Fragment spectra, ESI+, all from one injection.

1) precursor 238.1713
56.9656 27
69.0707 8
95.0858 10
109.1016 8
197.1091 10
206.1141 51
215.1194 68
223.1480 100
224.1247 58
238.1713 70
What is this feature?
Formula: undetermined. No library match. RT 5.3 min.

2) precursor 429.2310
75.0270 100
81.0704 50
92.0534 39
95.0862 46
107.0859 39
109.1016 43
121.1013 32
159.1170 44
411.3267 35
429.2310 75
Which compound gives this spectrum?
Small ions: 159.1170 C12H15+, 121.1013 C9H13+, 109.1016 C8H13+, 107.0859 C8H11+, 95.0862 C7H11+, 81.0704 C6H9+. Formula: undetermined. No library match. RT 5.3 min.

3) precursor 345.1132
81.0704 12 C6H9+
85.0654 12 C5H9O+
95.0859 17 C7H11+
121.1012 10 C9H13+
133.0646 12 C9H9O+
165.0916 32 C10H13O2+
203.1060 13 C13H15O2+
266.2472 11
327.1969 11
345.1133 100 C16H23Cl2N2O2+ (precursor)
Best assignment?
[M+H]+ of C16H22Cl2N2O2; best candidate, uncertain: CC1(C(=O)NNC(=O)C23CC4CC(CC(C4)C2)C3)CC1(Cl)Cl. This scan alone may not settle the call. RT 5.3 min.
Structure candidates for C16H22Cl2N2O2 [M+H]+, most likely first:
- CC1(C(=O)NNC(=O)C23CC4CC(CC(C4)C2)C3)CC1(Cl)Cl: 53%
- something else: 47%

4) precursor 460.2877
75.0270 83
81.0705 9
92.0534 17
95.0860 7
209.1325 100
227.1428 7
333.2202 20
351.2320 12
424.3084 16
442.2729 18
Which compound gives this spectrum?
Tentative formulas, best first: C27H42NO3S+, score 0.75. If right, neutral C27H41NO3S, [M+H]+. Under C27H42NO3S+: assigned ions: 351.2320 C24H31O2+, 227.1428 C16H19O+, 209.1325 C16H17+, 95.0860 C7H11+, 92.0534 C3H10NS+, 81.0705 C6H9+, 75.0270 C3H7S+. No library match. RT 5.4 min.

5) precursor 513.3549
191.1046 3 C10H16NaO2+
207.1002 3 C10H16NaO3+
289.1772 3 C16H26NaO3+
329.2475 6 C22H33O2+
345.2402 10 C20H34NaO3+
361.2336 10
413.3028 4 C25H42NaO3+
431.2480 8
467.2718 5
513.3584 100 C30H50NaO5+ (precursor)
Annotation?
C30H50NaO5+; most likely C30H50O5 as [M+Na]+. No structure assigned. RT 5.4 min.

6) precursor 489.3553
79.0545 6 C6H7+
93.0702 6 C7H9+
95.0861 8 C7H11+
107.0859 10 C8H11+
109.1016 12 C8H13+
121.1016 9 C9H13+
159.1171 7 C12H15+
269.1908 7 C19H25O+
473.8484 6
489.3592 100 C30H49O5+ (precursor)
Which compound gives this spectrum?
Best ion formula, uncertain: C30H49O5+. This spectrum alone may not be enough to confirm it. RT 5.4 min.

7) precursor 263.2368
67.0550 32 C5H7+
81.0705 65 C6H9+
95.0860 72 C7H11+
109.1015 54 C8H13+
121.1016 31 C9H13+
133.1012 31 C10H13+
135.1166 24 C10H15+
147.1166 28 C11H15+
245.2264 53 C18H29+
263.2370 100 C18H31O+ (precursor)
Annotation?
Ion formula C18H31O+; adduct and structure open. Likely class: Fatty Acyls. RT 5.4 min.

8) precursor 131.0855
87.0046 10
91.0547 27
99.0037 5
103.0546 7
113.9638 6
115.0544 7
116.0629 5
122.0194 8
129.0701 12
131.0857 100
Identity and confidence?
Precursor loses C2H4 to 103.0546. Small ions: 129.0701 C10H9+, 115.0544 C9H7+, 103.0546 C8H7+, 91.0547 C7H7+. Formula: undetermined. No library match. RT 5.4 min.

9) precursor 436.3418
55.0551 42 C4H7+
81.0706 71 C6H9+
93.0702 59 C7H9+
95.0859 70 C7H11+
107.0862 77 C8H11+
109.1014 98 C8H13+
119.0858 61 C9H11+
121.1009 59 C9H13+
145.1017 72 C11H13+
309.2566 100
Best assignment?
C26H46NO4+; most likely C26H42O4 as [M+NH4]+. No structure assigned. RT 5.4 min.
Structure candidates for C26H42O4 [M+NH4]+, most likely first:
- Maxacalcitol, C=C1C(=CC=C2CCCC3(C)C2CCC3C(C)OCCC(C)(C)O)CC(O)CC1O: 12%
- COC(=O)CCC(C)C1CCC2C3CCC4CC(OC)CCC4(C)C3CC(=O)C12C: 4%
- COC(=O)CC(C)C1CCC2C3CCC4CC(OC(C)=O)CCC4(C)C3CCC12C (in silico): 4%
- CCOC(=O)CCC(C)C1CCC2C3CCC4CC(O)CCC4(C)C3CC(=O)C12C (in silico): 4%
- COC(=O)C(CCC1CCC2C3CCC4CCCCC4(C)C3CCC12C)C(=O)OC: 3%
- something else: 73%

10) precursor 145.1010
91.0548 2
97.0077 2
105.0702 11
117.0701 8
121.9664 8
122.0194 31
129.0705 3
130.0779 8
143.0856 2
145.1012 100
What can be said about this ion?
Ion formula C11H13+; adduct and structure open. RT 5.4 min.

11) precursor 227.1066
91.0547 22 C7H7+
117.0701 40 C9H9+
121.0650 20 C8H9O+
123.0442 8 C7H7O2+
135.0442 7 C8H7O2+
143.0856 8 C11H11+
149.0598 31 C9H9O2+
167.0856 10 C13H11+
212.0830 8 C14H12O2+•
227.1066 100 C15H15O2+ (precursor)
Which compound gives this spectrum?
[M+H]+ of C15H14O2; best candidate, uncertain: Pinosylvin methyl ether, COc1cc(O)cc(C=Cc2ccccc2)c1. RT 5.5 min.
Structure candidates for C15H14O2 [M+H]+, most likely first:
- Pinosylvin methyl ether, COc1cc(O)cc(C=Cc2ccccc2)c1: 65%
- C=C1C(OC)=CC(=O)C1C=Cc1ccccc1: 4%
- 5-methoxy-2-[(E)-2-phenylethenyl]phenol, COc1ccc(C=Cc2ccccc2)c(O)c1: 3%
- something else: 28%

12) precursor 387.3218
70.0658 28 C4H8N+
115.0869 100 C5H11N2O+
116.0710 11 C5H10NO2+
149.0960 5 C10H13O+
351.2998 7 C21H39N2O2+
369.3114 8 C21H41N2O3+
387.3242 4 C21H43N2O4+ (precursor)
Annotation?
[M+H]+ of C21H42N2O4; a weak lead is 3-hydroxyhexadecanoyl ornithine, CCCCCCCCCCCCCC(O)CC(=O)NC(CCCN)C(=O)O or something close to it. RT 5.5 min.
Structure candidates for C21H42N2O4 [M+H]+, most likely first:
- 3-hydroxyhexadecanoyl ornithine, CCCCCCCCCCCCCC(O)CC(=O)NC(CCCN)C(=O)O: 55%
- something else: 45%

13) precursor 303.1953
109.1014 15 C8H13+
121.1014 28 C9H13+
123.1170 14 C9H15+
133.1013 17 C10H13+
137.0962 24 C9H13O+
147.1165 17 C11H15+
201.1637 20 C15H21+
257.1906 46 C18H25O+
257.2267 28
303.1963 100 C19H27O3+ (precursor)
Best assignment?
C19H27O3+; most likely C19H26O3 as [M+H]+. No structure assigned. RT 5.5 min.
Structure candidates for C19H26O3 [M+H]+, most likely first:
- CC1(C(=O)O)CCCC2(C)C3=CCC4CC3(CCC12)CC4=O: 13%
- CC12CCCC3(COC1=O)C1CCC4CC1(CCC23)CC4=O: 10%
- CC12CCCC3(OC1=O)C2CCC12CC(=O)C(CCC13C)C2: 5%
- something else: 72%

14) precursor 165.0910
67.0549 5 C5H7+
109.1013 11 C8H13+
115.9645 10
119.0856 10 C9H11+
122.0727 4 C8H10O+•
124.0871 4
137.0963 23 C9H13O+
148.0863 5
151.0753 6 C9H11O2+
165.0910 100 C10H13O2+ (precursor)
Which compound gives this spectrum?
C10H13O2+; most likely C10H12O2 as [M+H]+. No structure assigned. RT 5.5 min.
Structure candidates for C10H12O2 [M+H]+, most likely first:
- Duroquinone, CC1=C(C)C(=O)C(C)=C(C)C1=O: 46%
- something else: 54%

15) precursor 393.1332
107.0496 21 C7H7O+
126.0526 8
147.0442 14 C9H7O2+
167.0341 19 C8H7O4+
179.0338 84 C9H7O4+
197.0444 92 C9H9O5+
205.0499 7 C11H9O4+
287.0912 72 C16H15O5+
290.2457 8
299.0910 100 C17H15O5+
Best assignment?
[M+H]+ of C23H20O6; a weak lead is methylphelligrin A, COc1cc2c(c(O)c1Cc1ccccc1O)C(=O)CC(c1ccc(O)cc1)O2 or something close to it. Likely class: Diarylheptanoids. RT 5.6 min.
Structure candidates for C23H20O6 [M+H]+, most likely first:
- COc1cc(O)c(Cc2ccccc2O)c(O)c1C(=O)C=Cc1ccc(O)cc1: 17%
- methylphelligrin A, COc1cc2c(c(O)c1Cc1ccccc1O)C(=O)CC(c1ccc(O)cc1)O2: 14%
- Methylphelligrin B, COc1cc(O)c2c(c1Cc1ccccc1O)OC(c1ccc(O)cc1)CC2=O: 11%
- COc1cc(O)c(Cc2ccccc2O)c2c1C(=O)CC(c1ccc(O)cc1)O2 (in silico): 10%
- something else: 48%

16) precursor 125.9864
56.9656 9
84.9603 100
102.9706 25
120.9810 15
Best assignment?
Probably not a sample metabolite as such: calcium adduct ion, CaC3H4NO2+. RT 5.6 min.

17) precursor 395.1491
107.0495 100 C7H7O+
141.0545 8 C7H9O3+
149.0594 5 C9H9O2+
153.0547 41 C8H9O3+
183.0647 22 C9H11O4+
195.0651 79 C10H11O4+
207.0645 8 C11H11O4+
289.1065 23 C16H17O5+
301.1068 60 C17H17O5+
302.1109 7
Identity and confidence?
[M+H]+ of C23H22O6; best candidate, uncertain: COc1cc(O)c(Cc2ccccc2O)c(O)c1C(=O)CCc1ccc(O)cc1. RT 5.6 min.
Structure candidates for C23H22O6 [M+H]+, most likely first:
- COc1cc(O)c(Cc2ccccc2O)c(O)c1C(=O)CCc1ccc(O)cc1: 58%
- something else: 42%

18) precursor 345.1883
109.1015 21 C8H13+
129.0700 34 C10H9+
143.0855 13 C11H11+
145.1012 22 C11H13+
169.1011 12 C13H13+
177.0733 100 C11H13S+
217.1046 33 C14H17S+
251.1790 20 C19H23+
299.1827 70 C20H27S+
345.1884 90 C21H29O2S+ (precursor)
Best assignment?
C21H29O2S+; most likely C21H28O2S as [M+H]+. No structure assigned. RT 5.6 min.

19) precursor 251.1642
57.0707 65 C4H9+ (piece *C(C)(C)C)
139.0390 20 C7H7O3+
195.1016 90 C11H15O3+ (piece *c1cc(C(=O)O)cc(C(C)(C)C)c1O)
196.1042 5
251.1632 100 C15H23O3+ (precursor)
What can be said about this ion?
[M+H]+ of C15H22O3, probably 3,5-Di-Tert-Butyl-4-Hydroxybenzoic Acid, CC(C)(C)c1cc(C(=O)O)cc(C(C)(C)C)c1O. Likely class: Benzene and substituted derivatives. RT 5.6 min.
Structure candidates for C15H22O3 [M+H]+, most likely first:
- 3,5-Di-Tert-Butyl-4-Hydroxybenzoic Acid, CC(C)(C)c1cc(C(=O)O)cc(C(C)(C)C)c1O: 71%
- something else: 29%

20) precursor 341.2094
83.0864 6 C6H11+
140.9306 5
237.1109 5
323.1995 10 C20H28NaO2+
341.2089 100 C20H30NaO3+ (precursor)
Annotation?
Best ion formula, uncertain: C20H30NaO3+. This scan alone may not settle the call. RT 5.6 min.

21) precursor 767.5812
81.0704 7 C6H9+
135.1169 7 C10H15+
161.1324 7 C12H17+
175.1482 7 C13H19+
195.1381 6 C12H19O2+
215.1795 9 C16H23+
247.1693 7 C16H23O2+
339.2680 13 C24H35O+
357.2787 100 C24H37O2+
358.2820 11
Which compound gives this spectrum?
[M+H]+ of C48H78O7; a weak lead is CC(CCC(=O)OC1CCC2(C)C(CCC3C2CC(O)C2(C)C(C(C)CCC(=O)O)CCC32)C1)C1CCC2C3CCC4CC(O)CCC4(C)C3CC(O)C12C or something close to it. RT 5.8 min.

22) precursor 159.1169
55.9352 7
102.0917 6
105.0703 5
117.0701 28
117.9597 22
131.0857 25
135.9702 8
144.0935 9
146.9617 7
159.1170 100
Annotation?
Best ion formula, uncertain: C12H15+. RT 5.8 min.

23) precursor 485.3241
107.0494 10 C7H7O+
195.0285 23 C9H7O5+
271.0610 10
285.0750 9
297.0752 21
379.1174 9
391.1161 17
441.3341 100 C27H46NaO3+
442.3373 12
485.3195 42 C28H46NaO5+ (precursor)
Which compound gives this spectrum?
C28H46NaO5+; most likely C28H46O5 as [M+Na]+. No structure assigned. This scan alone may not settle the call. RT 5.8 min.

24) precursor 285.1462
95.0864 10 C7H11+
109.1016 9 C8H13+
161.1325 10 C12H17+
175.1489 10 C13H19+
197.1340 14
201.1637 17 C15H21+
239.1788 14
256.2634 10
267.2114 11
285.1459 100 C16H22NaO3+ (precursor)
Identity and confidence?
Best ion formula, uncertain: C16H22NaO3+. RT 5.8 min.

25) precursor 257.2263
95.0862 11 C7H11+
109.1016 14 C8H13+
135.1169 10 C10H15+
140.0683 58
147.1167 14 C11H15+
161.1326 11 C12H17+
175.1483 17 C13H19+
187.1482 10 C14H19+
201.1639 20 C15H21+
257.2263 100 C19H29+ (precursor)
What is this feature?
Ion formula C19H29+; adduct and structure open. This scan alone may not settle the call. RT 5.8 min.
Structure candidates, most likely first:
- Androstenol, CC12C=CCC1C1CCC3CC(O)CCC3(C)C1CC2 as [M+H-H2O]+: 5%
- C=C1CCCC2(C)C1CCC13CCC(CC12)C(C)(O)C3 as [M+H-H2O]+: 4%
- C=C1CCCC2(C)C1CC=C1C=C(C(C)C)CCC12 as [M+H]+: 3%
- something else: 88%

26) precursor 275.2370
81.0706 52 C6H9+
95.0859 28 C7H11+
107.0859 40 C8H11+
121.1014 29 C9H13+
123.1169 69 C9H15+
135.1169 100 C10H15+
149.1325 91 C11H17+
161.1325 29 C12H17+
217.1947 32 C16H25+
275.2363 66 C19H31O+ (precursor)
What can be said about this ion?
C19H31O+; most likely C19H30O as [M+H]+. No structure assigned. RT 5.9 min.
Structure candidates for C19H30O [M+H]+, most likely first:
- Androstenol, CC12C=CCC1C1CCC3CC(O)CCC3(C)C1CC2: 26%
- something else: 74%

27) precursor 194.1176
56.9655 3
58.0660 16 C3H8N+
107.0493 3 C7H7O+
135.0441 60 C8H7O2+
147.1165 3
167.0701 3
194.1176 100 C11H16NO2+ (precursor)
Identity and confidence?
[M]+ of C11H16NO2; best candidate, uncertain: (4-carboxyphenyl)methyl-trimethylazanium, C[N+](C)(C)Cc1ccc(C(=O)O)cc1. RT 5.9 min.
Structure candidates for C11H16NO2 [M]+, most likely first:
- (4-carboxyphenyl)methyl-trimethylazanium, C[N+](C)(C)Cc1ccc(C(=O)O)cc1: 56%
- (3-carboxyphenyl)methyl-trimethylazanium, C[N+](C)(C)Cc1cccc(C(=O)O)c1: 6%
- something else: 38%

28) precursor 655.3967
321.1826 100 C20H26NaO2+
322.1843 6
339.1929 70 C20H28NaO3+
340.1971 10
492.8615 4
Best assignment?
Best ion formula, uncertain: C40H56NaO6+. RT 5.9 min.

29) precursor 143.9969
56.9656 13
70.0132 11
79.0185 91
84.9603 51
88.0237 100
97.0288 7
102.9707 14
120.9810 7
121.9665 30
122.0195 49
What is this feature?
Small ions: 97.0288 C5H5O2+, 79.0185 C5H3O+. Formula: undetermined. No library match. RT 6.0 min.

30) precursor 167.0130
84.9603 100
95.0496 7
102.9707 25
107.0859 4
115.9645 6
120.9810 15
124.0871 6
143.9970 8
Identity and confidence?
Likely inorganic or metal-containing ion. RT 6.0 min.

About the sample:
Organism or sample type: Rattus norvegicus
Acquired on: Q Exactive
Study design: Male Sprague Dawley rats were fed a control diet or a prebiotic diet (galactooligosaccharides and polydextrose) and fecal and plasma metabolomes were profiled by untargeted LC-MS/MS. Some animals were also subjected to sleep deprivation or social defeat stress. Samples were taken over several time points, alongside environmental samples, blanks and standards.
Run details: method: C18 reverse phase, positive mode, Q Exactive; time: time point 2; latitude and longitude as deposited: 42.06 N, 87.67 W; extract: methanol-water methanol-water (1:1); strain: Sprague Dawley; material: feces; treatment: prebiotic diet (GOS and polydextrose)
Study: ONR Primary - Stool and Plasma
